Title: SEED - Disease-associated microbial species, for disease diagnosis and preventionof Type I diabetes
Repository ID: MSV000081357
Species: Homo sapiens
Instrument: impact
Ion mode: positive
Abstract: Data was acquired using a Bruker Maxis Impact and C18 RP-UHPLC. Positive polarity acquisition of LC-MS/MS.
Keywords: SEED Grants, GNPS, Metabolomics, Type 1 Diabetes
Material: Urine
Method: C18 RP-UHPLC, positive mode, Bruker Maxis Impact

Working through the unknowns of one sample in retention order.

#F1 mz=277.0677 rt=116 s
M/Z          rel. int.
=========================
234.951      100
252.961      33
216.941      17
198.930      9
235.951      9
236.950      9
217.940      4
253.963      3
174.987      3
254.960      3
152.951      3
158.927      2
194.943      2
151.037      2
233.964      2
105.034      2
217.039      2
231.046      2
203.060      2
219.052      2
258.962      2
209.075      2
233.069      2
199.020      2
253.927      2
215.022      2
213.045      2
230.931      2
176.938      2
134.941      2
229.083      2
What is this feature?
Reads as inorganic or metal-containing ion. This scan alone may not settle the call. Estimated probability 0.62.

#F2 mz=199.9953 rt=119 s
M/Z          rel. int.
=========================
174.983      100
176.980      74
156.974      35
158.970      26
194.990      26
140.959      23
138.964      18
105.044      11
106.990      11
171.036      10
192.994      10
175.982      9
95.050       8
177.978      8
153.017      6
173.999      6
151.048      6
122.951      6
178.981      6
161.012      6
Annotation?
Reads as inorganic or metal-containing ion. Estimated probability 0.80.

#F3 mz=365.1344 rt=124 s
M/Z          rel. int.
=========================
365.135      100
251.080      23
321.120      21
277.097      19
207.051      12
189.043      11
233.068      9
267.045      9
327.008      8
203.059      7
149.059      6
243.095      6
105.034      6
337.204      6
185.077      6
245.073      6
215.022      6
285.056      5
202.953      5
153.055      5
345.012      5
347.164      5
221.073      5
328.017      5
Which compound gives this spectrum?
Ion formula probably C20H22NaO5+. Another ion of the same compound would help confirm this.

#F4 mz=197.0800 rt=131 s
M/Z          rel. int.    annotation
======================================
151.040      100          C8H7O3+
174.982      51
156.973      15
176.979      10
105.033      9            C7H5O+
149.061      9            C9H9O2+
138.965      8
152.040      6
91.053       6            C7H7+
106.992      6
95.052       6
158.968      5
179.004      5
121.038      5
170.964      5
153.022      4
136.014      4
105.069      4
108.017      4
125.000      4
175.981      4
120.953      3
What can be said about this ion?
Ion formula probably C10H13O4+. Estimated probability 0.64.
Structure candidates for C10H12O4 [M+H]+, most likely first: Ethyl vanillate, CCOC(=O)c1ccc(O)c(OC)c1 (0.29); other (0.71)

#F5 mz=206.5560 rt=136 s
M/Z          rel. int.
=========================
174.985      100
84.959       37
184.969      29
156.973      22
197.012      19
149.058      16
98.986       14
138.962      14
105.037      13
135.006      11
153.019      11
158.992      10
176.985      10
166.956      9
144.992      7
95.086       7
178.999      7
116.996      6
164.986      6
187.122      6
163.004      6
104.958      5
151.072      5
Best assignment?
Reads as inorganic or metal-containing ion. Estimated probability 0.80.

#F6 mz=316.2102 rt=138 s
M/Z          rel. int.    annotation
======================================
149.059      100          C9H9O2+
102.090      40           C5H12NO+
105.032      37           C7H5O+
123.116      12           C9H15+
150.063      10
316.209      9            C16H30NO5+ precursor
115.038      6            C5H7O3+
81.069       5            C6H9+
128.106      4
106.036      3
103.096      3
84.081       2
95.050       2
217.071      2
194.054      2
184.169      2
151.066      1
243.051      1
219.054      1
124.121      1
215.020      1
235.047      1
217.039      1
261.064      1
195.062      1
95.085       1
251.135      1
181.051      1
153.136      1
259.047      1
Identity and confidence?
A weak lead: CAR 9:1;O, C16H29NO5, [M+H]+. This scan alone may not settle the call. Estimated probability 0.56.

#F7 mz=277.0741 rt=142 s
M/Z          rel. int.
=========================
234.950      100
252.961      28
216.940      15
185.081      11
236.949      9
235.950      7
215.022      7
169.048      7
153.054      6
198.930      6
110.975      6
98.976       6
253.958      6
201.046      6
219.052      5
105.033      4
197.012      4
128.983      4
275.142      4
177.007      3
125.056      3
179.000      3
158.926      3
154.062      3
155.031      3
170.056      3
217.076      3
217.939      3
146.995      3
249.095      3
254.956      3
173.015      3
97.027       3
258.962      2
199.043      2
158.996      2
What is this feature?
The ion is C12H13N4O2S+. This scan alone may not settle the call. Much of the strong signal is not assigned to this ion.

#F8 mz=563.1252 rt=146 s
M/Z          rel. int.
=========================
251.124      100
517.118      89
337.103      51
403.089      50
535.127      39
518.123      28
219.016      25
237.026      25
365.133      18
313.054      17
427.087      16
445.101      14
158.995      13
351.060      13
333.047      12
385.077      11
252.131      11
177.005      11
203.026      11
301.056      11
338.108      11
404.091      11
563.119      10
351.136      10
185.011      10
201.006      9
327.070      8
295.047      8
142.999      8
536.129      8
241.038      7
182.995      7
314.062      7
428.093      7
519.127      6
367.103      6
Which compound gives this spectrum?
Precursor loses CO to 535.127, CH2O2 to 517.118.

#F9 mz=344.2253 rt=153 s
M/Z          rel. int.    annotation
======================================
89.059       100          C4H9O2+
105.033      87           C7H5O+
163.074      81           C10H11O2+
133.085      65           C6H13O3+
261.063      44
217.073      30
177.112      25           C8H17O4+
243.052      24
164.076      20
181.050      14
225.043      14
185.077      11
106.036      10
215.057      10
199.063      10
241.038      9
154.058      9
153.055      8            C8H9O3+
211.065      8
123.039      7
247.079      7
201.044      7
327.203      7            C14H31O8+
147.117      6            C11H15+
184.068      6
198.112      6
211.141      6
95.048       6            C6H7O+
98.976       6
244.053      6
109.074      6
218.078      6
219.050      6
153.034      6
179.001      5
342.207      5
What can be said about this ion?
Likely heptaethylene glycol, OCCOCCOCCOCCOCCOCCOCCO (C14H30O8, [M+NH4]+). Estimated probability 0.73.
Structure candidates for C14H30O8 [M+NH4]+, most likely first: heptaethylene glycol, OCCOCCOCCOCCOCCOCCOCCO (0.73); other (0.27)

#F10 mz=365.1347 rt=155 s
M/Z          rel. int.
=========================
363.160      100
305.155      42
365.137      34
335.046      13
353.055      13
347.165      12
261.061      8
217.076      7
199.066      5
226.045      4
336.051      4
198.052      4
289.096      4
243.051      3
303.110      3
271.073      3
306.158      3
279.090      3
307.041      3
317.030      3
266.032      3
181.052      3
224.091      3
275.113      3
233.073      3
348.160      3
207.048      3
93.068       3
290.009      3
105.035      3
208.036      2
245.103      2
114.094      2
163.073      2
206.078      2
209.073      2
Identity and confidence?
Ion formula probably C20H22NaO5+. Another ion of the same compound would help confirm this. Much of the strong signal is not assigned to this ion.

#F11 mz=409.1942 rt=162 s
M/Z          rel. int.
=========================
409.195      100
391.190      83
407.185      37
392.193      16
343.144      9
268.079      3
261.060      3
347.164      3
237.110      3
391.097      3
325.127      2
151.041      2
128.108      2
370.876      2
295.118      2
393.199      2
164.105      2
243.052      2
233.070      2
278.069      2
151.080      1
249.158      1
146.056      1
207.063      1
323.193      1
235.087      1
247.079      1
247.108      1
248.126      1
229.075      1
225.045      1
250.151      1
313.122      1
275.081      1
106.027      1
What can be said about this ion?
No confident match or formula.

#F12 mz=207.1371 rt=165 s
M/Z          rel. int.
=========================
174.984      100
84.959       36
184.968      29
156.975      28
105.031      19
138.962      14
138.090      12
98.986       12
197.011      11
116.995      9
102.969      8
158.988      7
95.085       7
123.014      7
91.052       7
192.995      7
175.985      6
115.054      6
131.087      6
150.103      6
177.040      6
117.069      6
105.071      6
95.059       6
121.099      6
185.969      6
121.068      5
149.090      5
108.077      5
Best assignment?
Ion formula probably C13H19O2+. Much of the strong signal is not assigned to this ion.

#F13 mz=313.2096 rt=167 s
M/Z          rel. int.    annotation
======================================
149.058      100          C9H9O2+
105.032      44           C7H5O+
295.200      21           C16H27N2O3+
277.188      18           C16H25N2O2+
313.210      10           C16H29N2O4+ precursor
223.143      10           C12H19N2O2+
177.138      8            C11H17N2+
205.133      6
256.188      5            C14H26NO3+
150.060      5
153.138      4            C9H17N2+
311.142      4
311.190      4
245.069      3
296.201      3
259.181      3
295.167      3
238.179      3
215.056      3
249.192      3
163.120      3
278.195      3
225.159      2
267.167      2
181.053      2
293.187      2
198.145      2
151.044      2
224.151      2
244.154      2
114.090      2
227.055      2
193.132      2
279.169      2
237.154      2
123.091      2
What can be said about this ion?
Ion formula probably C16H29N2O4+. Estimated probability 0.66.
Structure candidates for C16H28N2O4 [M+H]+, most likely first: 3-[3,5,6-tris(3-hydroxypropyl)pyrazin-2-yl]propan-1-ol, OCCCc1nc(CCCO)c(CCCO)nc1CCCO (0.24); 2-[5-(3,4-dihydroxyhexan-2-yl)pyrazin-2-yl]hexane-3,4-diol, CCC(O)C(O)C(C)c1cnc(C(C)C(O)C(O)CC)cn1 (0.16); 3-[3,5,6-tris(3-hydroxypropyl)pyridazin-4-yl]propan-1-ol, OCCCc1nnc(CCCO)c(CCCO)c1CCCO (0.05); 1-[3,5,6-tris(1-hydroxypropyl)pyridazin-4-yl]propan-1-ol, CCC(O)c1nnc(C(O)CC)c(C(O)CC)c1C(O)CC (0.05); other (0.50)

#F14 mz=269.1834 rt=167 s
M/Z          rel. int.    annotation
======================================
269.183      100          C14H25N2O3+ precursor
233.162      78           C14H21N2O+
251.173      58           C14H23N2O2+
205.169      32           C13H21N2+
267.155      31
249.156      29
231.147      28
195.052      18
197.012      16
177.042      14
203.155      12           C13H19N2+
215.023      11
267.118      11
135.091      10           C8H11N2+
234.170      10
121.075      10           C7H9N2+
122.083      9
149.099      9
252.174      9
123.080      9            C8H11O+
203.057      9
209.119      9            C12H17O3+
205.129      8
222.148      7            C13H20NO2+
84.958       7
159.029      7
215.059      7
165.134      6
253.186      6
163.116      6
226.179      6            C13H24NO2+
250.162      6
193.071      5
189.043      5
151.120      5
157.016      5
What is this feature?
Ion formula probably C14H25N2O3+. Estimated probability 0.60.

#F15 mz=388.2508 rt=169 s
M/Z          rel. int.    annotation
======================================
89.059       100          C4H9O2+
133.085      80           C6H13O3+
177.111      21           C8H17O4+
371.225      14           C16H35O9+
87.044       6            C4H7O2+
134.088      6
283.176      4            C12H27O7+
372.229      4
90.062       4
241.034      3
233.069      3
285.101      3
336.907      3
262.093      3
153.045      3
239.146      3
247.084      3
229.073      3
227.172      3
107.069      3
195.119      3
364.903      3
131.069      3
223.024      2
255.086      2
221.136      2
285.063      2
165.046      2
249.060      2
123.042      2
244.083      2
267.098      2
217.052      2
205.090      2
84.080       2
149.059      2
Best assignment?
Likely Octaethylene glycol, OCCOCCOCCOCCOCCOCCOCCOCCO (C16H34O9, [M+NH4]+). Class: Organooxygen compounds. Estimated probability 0.86.
Structure candidates for C16H34O9 [M+NH4]+, most likely first: Octaethylene glycol, OCCOCCOCCOCCOCCOCCOCCOCCO (0.86); other (0.14)

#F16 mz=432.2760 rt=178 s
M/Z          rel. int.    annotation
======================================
133.085      100          C6H13O3+
89.058       68           C4H9O2+
249.063      36
177.111      29           C8H17O4+
231.052      26
415.247      15
213.042      10
134.087      7
355.129      6
250.070      4
221.135      4            C17H17+
416.250      4
232.055      4
235.072      4
233.078      4
277.096      3
239.123      3
371.147      3
373.149      3
429.258      3
371.225      3
305.088      3
217.066      3
151.038      3
430.248      2
273.105      2
257.070      2
195.033      2
430.196      2
178.115      2
239.147      2
249.102      2
429.221      2
329.146      2
90.064       2
261.111      2
Identity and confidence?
Likely Nonaethylene glycol, OCCOCCOCCOCCOCCOCCOCCOCCOCCO (C18H38O10, [M+NH4]+). Class: Organooxygen compounds. Estimated probability 0.76.
Structure candidates for C18H38O10 [M+NH4]+, most likely first: Nonaethylene glycol, OCCOCCOCCOCCOCCOCCOCCOCCOCCO (0.76); other (0.24)
